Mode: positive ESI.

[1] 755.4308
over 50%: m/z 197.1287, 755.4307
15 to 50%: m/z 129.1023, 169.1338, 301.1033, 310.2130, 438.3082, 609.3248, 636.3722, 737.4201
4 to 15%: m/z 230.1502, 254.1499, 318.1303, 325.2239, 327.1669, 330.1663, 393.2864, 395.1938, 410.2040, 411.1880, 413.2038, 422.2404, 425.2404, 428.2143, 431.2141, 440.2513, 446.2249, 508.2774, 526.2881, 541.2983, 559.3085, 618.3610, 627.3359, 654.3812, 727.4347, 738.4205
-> Fragment formulas: 636.3722 C30H50N7O8+, 310.2130 C16H28N3O3+, 197.1287 C10H17N2O2+. Tentative composition C34H59N8O11+. RT 2.5 min.

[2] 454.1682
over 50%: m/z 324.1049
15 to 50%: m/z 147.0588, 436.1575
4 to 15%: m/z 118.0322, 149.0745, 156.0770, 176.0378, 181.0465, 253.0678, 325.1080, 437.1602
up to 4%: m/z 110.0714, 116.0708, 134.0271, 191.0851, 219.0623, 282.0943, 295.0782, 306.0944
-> Candidate ion formulas, none certain: C17H32N3O7S2+ 0.12. Neutral losses: H2O to 436.1575. Fragments with one fitting formula: 156.0770 C6H10N3O2+. RT 2.5 min.

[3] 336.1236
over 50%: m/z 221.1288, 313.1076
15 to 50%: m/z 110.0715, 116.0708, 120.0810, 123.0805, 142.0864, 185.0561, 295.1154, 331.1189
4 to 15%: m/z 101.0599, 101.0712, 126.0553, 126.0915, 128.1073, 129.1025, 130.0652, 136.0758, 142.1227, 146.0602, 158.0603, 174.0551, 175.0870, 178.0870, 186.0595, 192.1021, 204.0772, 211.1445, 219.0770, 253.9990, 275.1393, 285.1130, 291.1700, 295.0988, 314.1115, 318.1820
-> Fragments with one fitting formula: 142.0864 C7H12NO2+, 120.0810 C8H10N+, 116.0708 C5H10NO2+. Commonly read as 120.0810 (phenylalanine immonium), though other structures fit. RT 2.5 min.

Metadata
Organism: Chryseobacterium sp. YR221
Mass spectrometer: Q Exactive
Material: culture supernatant
Strain: Chryseobacterium sp. YR221
Extract: methanol-water (1:1)
Medium: R2A
Method: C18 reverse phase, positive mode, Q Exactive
Study: Populus trees 153 microbial isolates
